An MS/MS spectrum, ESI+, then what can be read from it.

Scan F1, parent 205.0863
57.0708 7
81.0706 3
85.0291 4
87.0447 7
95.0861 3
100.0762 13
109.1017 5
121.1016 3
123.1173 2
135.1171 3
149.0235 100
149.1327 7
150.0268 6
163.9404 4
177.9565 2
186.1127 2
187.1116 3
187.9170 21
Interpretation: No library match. Formula: undetermined. Small ions: 100.0762 C5H10NO+, 87.0447 C4H7O2+, 57.0708 C4H9+. Eluted at 7.5 min.

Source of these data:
Sample origin: Aspergillus aculeatus
MS platform: Q Exactive
Data set: FAC-MS A terreus
Repository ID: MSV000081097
